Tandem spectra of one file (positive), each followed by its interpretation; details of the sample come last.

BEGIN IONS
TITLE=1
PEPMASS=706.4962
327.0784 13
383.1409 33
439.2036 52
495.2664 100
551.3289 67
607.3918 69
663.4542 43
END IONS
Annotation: Ranked ion formulas (unconfirmed): C44H69NO4P+ (score 0.16, explains 98%). tR 11.7 min.

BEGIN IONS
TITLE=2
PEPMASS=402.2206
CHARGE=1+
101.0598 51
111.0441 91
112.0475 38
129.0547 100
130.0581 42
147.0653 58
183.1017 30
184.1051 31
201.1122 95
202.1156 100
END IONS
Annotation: Likely (AA-BD)2 cylic, O=C1CCCCC(=O)OCCCCOC(=O)CCCCC(=O)OCCCCO1 (C20H32O8, [M+H]+). Likely class: Carboxylic acids and derivatives. The selected precursor is its M+1 isotope peak. (p = 0.72). tR 11.4 min.

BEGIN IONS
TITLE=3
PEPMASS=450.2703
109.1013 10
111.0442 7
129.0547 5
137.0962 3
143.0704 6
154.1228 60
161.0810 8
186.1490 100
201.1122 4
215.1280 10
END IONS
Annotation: Best ion formula, uncertain: C21H40NO9+. A better scan would help confirm this. (p = 0.89). tR 12.1 min.
Peak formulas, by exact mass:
109.1013 C8H13+
111.0442 C6H7O2+
143.0704 C7H11O3+
154.1228 C9H16NO+
161.0810 C7H13O4+
186.1490 C10H20NO2+
201.1122 C10H17O4+
215.1280 C11H19O4+

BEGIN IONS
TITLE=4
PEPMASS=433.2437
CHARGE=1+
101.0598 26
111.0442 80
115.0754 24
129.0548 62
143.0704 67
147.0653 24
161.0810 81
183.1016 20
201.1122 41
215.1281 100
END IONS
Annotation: Likely formula C21H36O9 ([M+H]+, ion C21H37O9+). (p = 0.75). tR 12.2 min.
Peak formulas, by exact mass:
101.0598 C5H9O2+
111.0442 C6H7O2+
115.0754 C6H11O2+
143.0704 C7H11O3+
161.0810 C7H13O4+
183.1016 C10H15O3+
201.1122 C10H17O4+
215.1281 C11H19O4+

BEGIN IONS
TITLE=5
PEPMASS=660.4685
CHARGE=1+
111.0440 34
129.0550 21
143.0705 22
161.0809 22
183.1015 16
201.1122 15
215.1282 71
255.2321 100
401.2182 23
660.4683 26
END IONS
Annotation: Best ion formula, uncertain: C35H66NO10+. (p = 0.53). tR 11.5 min.
Peak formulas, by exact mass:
111.0440 C6H7O2+
143.0705 C7H11O3+
161.0809 C7H13O4+
183.1015 C10H15O3+
201.1122 C10H17O4+
215.1282 C11H19O4+
255.2321 C16H31O2+
401.2182 C20H33O8+
660.4683 C35H66NO10+ precursor

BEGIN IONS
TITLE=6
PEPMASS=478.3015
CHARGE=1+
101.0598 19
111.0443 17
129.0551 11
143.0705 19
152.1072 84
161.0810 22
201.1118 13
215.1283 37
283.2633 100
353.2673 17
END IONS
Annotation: Best ion formula, uncertain: C23H44NO9+. The call may need more than this one scan. (p = 0.75). tR 11.6 min.
Peak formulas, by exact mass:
101.0598 C5H9O2+
111.0443 C6H7O2+
143.0705 C7H11O3+
152.1072 C9H14NO+
161.0810 C7H13O4+
201.1118 C10H17O4+
215.1283 C11H19O4+
283.2633 C18H35O2+ (loss of C5H9NO7)

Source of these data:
Source given for the study: environmental samples
MS platform: Q Exactive
Study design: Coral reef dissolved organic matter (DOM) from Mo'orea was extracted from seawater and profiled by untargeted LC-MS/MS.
Sample metadata: method: Q Exactive LC-MS/MS, PPL extract; setting: coral reef, Mo'orea; material: seawater DOM (PPL extract)
Dataset: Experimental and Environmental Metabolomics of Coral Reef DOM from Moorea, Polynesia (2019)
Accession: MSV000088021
